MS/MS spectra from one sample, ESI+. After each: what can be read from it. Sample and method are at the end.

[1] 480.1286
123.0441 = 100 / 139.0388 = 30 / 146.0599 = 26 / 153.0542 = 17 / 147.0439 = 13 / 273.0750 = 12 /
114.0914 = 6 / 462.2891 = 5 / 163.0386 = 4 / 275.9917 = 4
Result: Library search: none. No formula scored well. Small ions: 139.0388 C7H7O3+, 123.0441 C7H7O2+, 114.0914 C6H12NO+. Retention 120 s.

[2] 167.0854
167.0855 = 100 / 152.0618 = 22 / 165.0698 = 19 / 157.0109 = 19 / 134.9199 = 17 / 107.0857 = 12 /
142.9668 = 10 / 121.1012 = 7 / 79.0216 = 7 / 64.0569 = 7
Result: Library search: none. No formula scored well. Retention 132 s.

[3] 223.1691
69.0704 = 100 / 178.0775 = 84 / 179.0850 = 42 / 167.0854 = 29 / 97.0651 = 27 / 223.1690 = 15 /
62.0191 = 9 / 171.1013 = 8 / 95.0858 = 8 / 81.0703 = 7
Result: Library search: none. No formula scored well. Small ions: 97.0651 C6H9O+, 95.0858 C7H11+, 81.0703 C6H9+, 69.0704 C5H9+. Retention 157 s.

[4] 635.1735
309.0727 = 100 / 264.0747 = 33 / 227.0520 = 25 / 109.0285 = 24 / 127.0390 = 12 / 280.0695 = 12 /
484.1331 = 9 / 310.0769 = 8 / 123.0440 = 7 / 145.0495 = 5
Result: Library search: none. No formula scored well. Small ions: 127.0390 C6H7O3+, 123.0440 C7H7O2+, 109.0285 C6H5O2+. Retention 187 s.

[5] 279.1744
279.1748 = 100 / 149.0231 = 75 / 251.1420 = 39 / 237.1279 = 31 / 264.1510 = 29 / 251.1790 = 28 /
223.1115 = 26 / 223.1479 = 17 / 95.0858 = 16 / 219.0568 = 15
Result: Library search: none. No formula scored well. Small ions: 95.0858 C7H11+. Retention 192 s.

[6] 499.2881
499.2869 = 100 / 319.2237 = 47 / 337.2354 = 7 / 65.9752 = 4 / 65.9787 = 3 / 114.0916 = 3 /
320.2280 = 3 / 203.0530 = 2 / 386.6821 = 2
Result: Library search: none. No formula scored well. Small ions: 114.0916 C6H12NO+. Retention 183 s.

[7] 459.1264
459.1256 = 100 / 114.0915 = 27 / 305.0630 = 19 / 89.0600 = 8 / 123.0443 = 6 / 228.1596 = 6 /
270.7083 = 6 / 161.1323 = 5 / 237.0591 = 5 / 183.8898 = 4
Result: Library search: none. No formula scored well. Small ions: 161.1323 C12H17+, 123.0443 C7H7O2+, 114.0915 C6H12NO+, 89.0600 C4H9O2+. Possible markers: 89.0600 (polyethylene glycol unit). Retention 121 s.

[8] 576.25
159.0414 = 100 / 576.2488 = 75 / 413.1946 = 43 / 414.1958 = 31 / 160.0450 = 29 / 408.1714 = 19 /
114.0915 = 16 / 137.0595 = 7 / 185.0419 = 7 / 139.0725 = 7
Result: C28H40NaO11+; most likely C28H40O11 as [M+Na]+. No structure assigned. The selected precursor is its M+1 isotope peak. Retention 194 s.

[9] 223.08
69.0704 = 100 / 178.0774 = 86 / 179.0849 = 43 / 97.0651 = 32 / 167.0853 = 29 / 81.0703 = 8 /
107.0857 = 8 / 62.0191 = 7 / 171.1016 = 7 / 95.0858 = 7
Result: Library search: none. No formula scored well. Small ions: 107.0857 C8H11+, 97.0651 C6H9O+, 95.0858 C7H11+, 81.0703 C6H9+, 69.0704 C5H9+. Retention 157 s.

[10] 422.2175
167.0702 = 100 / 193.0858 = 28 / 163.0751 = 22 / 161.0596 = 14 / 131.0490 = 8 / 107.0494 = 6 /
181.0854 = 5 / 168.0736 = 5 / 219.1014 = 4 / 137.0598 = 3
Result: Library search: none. No formula scored well. Small ions: 107.0494 C7H7O+. Retention 201 s.

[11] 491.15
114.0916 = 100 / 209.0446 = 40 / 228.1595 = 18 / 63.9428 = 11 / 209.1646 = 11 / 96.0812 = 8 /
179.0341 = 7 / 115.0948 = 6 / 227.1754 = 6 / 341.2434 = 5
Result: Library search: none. No formula scored well. Small ions: 114.0916 C6H12NO+, 96.0812 C6H10N+. Retention 161 s.

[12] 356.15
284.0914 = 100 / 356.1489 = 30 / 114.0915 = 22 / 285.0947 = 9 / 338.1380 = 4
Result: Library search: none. No formula scored well. Small ions: 114.0915 C6H12NO+. Retention 156 s.

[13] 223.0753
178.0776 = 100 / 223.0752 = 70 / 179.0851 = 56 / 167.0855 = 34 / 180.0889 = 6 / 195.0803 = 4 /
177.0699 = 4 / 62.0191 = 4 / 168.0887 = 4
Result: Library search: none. No formula scored well. Retention 130 s.

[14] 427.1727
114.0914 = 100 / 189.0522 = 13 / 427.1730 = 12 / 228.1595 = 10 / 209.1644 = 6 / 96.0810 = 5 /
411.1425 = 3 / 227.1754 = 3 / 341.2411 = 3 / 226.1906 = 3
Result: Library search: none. No formula scored well. Small ions: 114.0914 C6H12NO+, 96.0810 C6H10N+. Retention 203 s.

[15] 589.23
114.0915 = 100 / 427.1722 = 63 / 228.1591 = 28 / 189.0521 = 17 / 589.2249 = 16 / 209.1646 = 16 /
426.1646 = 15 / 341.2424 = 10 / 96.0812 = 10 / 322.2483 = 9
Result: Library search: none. No formula scored well. Small ions: 114.0915 C6H12NO+, 96.0812 C6H10N+. Retention 158 s.

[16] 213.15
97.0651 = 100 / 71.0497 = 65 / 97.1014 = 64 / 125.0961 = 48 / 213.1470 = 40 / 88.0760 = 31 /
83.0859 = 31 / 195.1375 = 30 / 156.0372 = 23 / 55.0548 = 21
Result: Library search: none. No formula scored well. Small ions: 125.0961 C8H13O+, 97.1014 C7H13+, 97.0651 C6H9O+, 83.0859 C6H11+, 71.0497 C4H7O+, 55.0548 C4H7+. Retention 154 s.

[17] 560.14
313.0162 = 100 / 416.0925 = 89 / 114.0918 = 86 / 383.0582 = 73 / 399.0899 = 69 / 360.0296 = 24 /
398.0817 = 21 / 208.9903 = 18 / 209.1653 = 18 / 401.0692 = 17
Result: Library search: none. No formula scored well. Small ions: 114.0918 C6H12NO+. Retention 162 s.

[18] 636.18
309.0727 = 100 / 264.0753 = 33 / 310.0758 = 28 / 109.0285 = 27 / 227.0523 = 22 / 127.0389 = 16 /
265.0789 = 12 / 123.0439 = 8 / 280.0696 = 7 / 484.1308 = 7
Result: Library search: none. No formula scored well. Small ions: 127.0389 C6H7O3+, 123.0439 C7H7O2+, 109.0285 C6H5O2+. Retention 187 s.

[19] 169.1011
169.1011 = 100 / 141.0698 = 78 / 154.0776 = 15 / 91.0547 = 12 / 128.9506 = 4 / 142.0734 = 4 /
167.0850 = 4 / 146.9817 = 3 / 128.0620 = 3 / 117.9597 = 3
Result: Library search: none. No formula scored well. Small ions: 141.0698 C11H9+, 91.0547 C7H7+. Retention 196 s.

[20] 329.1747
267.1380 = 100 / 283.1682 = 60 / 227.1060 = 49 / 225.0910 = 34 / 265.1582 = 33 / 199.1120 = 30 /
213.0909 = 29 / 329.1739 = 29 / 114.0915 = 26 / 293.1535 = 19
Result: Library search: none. No formula scored well. Small ions: 114.0915 C6H12NO+. Retention 115 s.

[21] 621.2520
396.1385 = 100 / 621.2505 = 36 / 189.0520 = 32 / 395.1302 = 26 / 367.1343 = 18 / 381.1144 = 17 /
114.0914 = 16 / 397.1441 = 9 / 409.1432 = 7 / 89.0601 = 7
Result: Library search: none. No formula scored well. Small ions: 114.0914 C6H12NO+, 89.0601 C4H9O2+. Retention 172 s.

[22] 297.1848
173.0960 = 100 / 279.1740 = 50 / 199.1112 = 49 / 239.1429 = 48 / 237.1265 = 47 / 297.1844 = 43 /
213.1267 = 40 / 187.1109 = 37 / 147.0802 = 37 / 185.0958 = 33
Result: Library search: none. No formula scored well. Small ions: 147.0802 C10H11O+. Retention 171 s.

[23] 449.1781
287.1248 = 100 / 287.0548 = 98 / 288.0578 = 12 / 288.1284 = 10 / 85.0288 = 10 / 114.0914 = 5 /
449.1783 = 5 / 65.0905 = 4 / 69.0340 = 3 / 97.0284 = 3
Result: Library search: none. No formula scored well. Small ions: 114.0914 C6H12NO+, 85.0288 C4H5O2+. Retention 129 s.

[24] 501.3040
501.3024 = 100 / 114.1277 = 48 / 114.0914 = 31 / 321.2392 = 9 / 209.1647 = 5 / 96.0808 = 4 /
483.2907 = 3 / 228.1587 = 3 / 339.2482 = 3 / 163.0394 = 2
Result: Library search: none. No formula scored well. Small ions: 114.1277 C7H16N+, 114.0914 C6H12NO+, 96.0808 C6H10N+. Retention 173 s.

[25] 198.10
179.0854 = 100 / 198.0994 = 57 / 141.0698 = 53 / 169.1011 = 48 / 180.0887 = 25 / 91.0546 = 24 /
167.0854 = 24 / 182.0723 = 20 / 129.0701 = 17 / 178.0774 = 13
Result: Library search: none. No formula scored well. Small ions: 129.0701 C10H9+, 91.0546 C7H7+. Possible markers: 91.0546 (benzyl or tropylium). Retention 197 s.

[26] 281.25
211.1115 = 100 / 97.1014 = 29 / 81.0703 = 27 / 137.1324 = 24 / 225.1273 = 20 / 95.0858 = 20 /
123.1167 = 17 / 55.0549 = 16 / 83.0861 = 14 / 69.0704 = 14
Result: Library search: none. No formula scored well. Small ions: 83.0861 C6H11+, 81.0703 C6H9+, 69.0704 C5H9+. Retention 180 s.

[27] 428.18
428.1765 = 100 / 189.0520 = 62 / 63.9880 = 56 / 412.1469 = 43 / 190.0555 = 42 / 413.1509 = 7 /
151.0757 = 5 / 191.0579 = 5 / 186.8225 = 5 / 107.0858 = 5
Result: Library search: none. No formula scored well. Small ions: 151.0757 C9H11O2+, 107.0858 C8H11+. Retention 201 s.

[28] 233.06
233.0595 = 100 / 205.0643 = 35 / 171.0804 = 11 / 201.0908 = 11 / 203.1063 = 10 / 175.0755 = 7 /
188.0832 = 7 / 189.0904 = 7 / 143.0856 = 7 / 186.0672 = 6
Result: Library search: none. No formula scored well. Retention 188 s.

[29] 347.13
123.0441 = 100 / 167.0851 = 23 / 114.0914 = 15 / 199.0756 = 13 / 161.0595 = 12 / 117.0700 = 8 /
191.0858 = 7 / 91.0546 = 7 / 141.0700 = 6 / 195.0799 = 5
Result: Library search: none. No formula scored well. Small ions: 141.0700 C11H9+, 123.0441 C7H7O2+, 117.0700 C9H9+, 114.0914 C6H12NO+, 91.0546 C7H7+. Retention 188 s.

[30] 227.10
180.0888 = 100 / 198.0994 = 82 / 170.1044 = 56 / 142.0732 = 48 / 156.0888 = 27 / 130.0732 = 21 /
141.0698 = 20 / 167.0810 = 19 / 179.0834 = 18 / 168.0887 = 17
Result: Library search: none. No formula scored well. Retention 197 s.

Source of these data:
Species: Euphorbiaceae
Instrument: Q-Exactive Plus
Preparation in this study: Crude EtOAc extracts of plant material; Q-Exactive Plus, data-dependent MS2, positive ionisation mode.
Method: Q-Exactive Plus, ddMS2, positive mode
Setting: New Caledonia
Extract: ethyl acetate
Material: plant crude extract
Title: New Caledonian Euphorbiaceae part1
Repository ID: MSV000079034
